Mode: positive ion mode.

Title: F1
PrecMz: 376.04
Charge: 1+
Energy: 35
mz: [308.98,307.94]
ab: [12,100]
Tentative composition C15H17Cl3N3O2+. This scan alone may not settle the call. Retention time: 141 s.

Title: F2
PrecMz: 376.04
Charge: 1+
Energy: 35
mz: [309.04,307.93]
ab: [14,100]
Tentative composition C15H17Cl3N3O2+. This scan alone may not settle the call. Retention time: 229 s.

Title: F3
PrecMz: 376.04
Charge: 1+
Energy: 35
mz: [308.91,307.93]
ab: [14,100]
Composition C15H17Cl3N3O2+; not identified further. This scan alone may not settle the call. Retention time: 454 s.

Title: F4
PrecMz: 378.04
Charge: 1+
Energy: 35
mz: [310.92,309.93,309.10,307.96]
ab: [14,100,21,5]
Tentative composition C15H17Cl3N3O2+. What was isolated is the M+2 isotope of that ion. Retention time: 55 s.

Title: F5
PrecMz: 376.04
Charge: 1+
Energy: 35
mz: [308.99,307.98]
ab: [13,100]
Tentative composition C15H17Cl3N3O2+. This scan alone may not settle the call. Retention time: 275 s.

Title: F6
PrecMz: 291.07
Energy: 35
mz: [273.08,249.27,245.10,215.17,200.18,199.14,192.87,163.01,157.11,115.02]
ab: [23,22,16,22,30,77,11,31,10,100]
Tentative composition C10H12N4NaO5+. The call may need more than this one scan. Retention time: 389 s.

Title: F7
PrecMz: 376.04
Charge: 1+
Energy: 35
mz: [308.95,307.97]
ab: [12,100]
Composition C15H17Cl3N3O2+; not identified further. This scan alone may not settle the call. Retention time: 500 s.

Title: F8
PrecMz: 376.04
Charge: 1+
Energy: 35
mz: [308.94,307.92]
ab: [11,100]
Composition C15H17Cl3N3O2+; not identified further. This scan alone may not settle the call. Retention time: 541 s.

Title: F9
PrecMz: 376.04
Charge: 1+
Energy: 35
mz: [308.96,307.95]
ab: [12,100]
Tentative composition C15H17Cl3N3O2+. This scan alone may not settle the call. Retention time: 182 s.

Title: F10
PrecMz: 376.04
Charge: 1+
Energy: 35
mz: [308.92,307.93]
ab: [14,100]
Tentative composition C15H17Cl3N3O2+. This scan alone may not settle the call. Retention time: 94 s.

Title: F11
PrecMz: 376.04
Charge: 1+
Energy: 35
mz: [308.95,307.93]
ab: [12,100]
Tentative composition C15H17Cl3N3O2+. This scan alone may not settle the call. Retention time: 47 s.

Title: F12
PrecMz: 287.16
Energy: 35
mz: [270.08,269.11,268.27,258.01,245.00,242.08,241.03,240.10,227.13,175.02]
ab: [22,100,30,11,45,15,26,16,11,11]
Tentative composition C18H23O3+. The call may need more than this one scan. Retention time: 571 s.

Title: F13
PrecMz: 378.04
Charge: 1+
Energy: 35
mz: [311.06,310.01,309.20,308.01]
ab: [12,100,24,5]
Tentative composition C15H17Cl3N3O2+. What was isolated is the M+2 isotope of that ion. Retention time: 2 s.

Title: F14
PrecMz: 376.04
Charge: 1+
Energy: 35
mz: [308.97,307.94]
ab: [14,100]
Tentative composition C15H17Cl3N3O2+. This scan alone may not settle the call. Retention time: 1 s.

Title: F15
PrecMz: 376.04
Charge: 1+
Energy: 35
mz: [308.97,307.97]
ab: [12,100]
[M+H]+ of C15H16Cl3N3O2, probably Prochloraz, CCCN(CCOc1c(Cl)cc(Cl)cc1Cl)C(=O)n1ccnc1. Class: Phenol ethers. This scan alone may not settle the call. Confidence 0.88. Retention time: 588 s.
Candidates for C15H16Cl3N3O2 [M+H]+, with the chance of each: Prochloraz, CCCN(CCOc1c(Cl)cc(Cl)cc1Cl)C(=O)n1ccnc1 (0.88) | not listed (0.12)

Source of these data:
Study organism: Lotus japonicus
Acquired on: LTQ-FT (Thermo Fisher Scientific)
Sample metadata: ecotype: MG-20; organism: Lotus japonicus; tissue: stem
Data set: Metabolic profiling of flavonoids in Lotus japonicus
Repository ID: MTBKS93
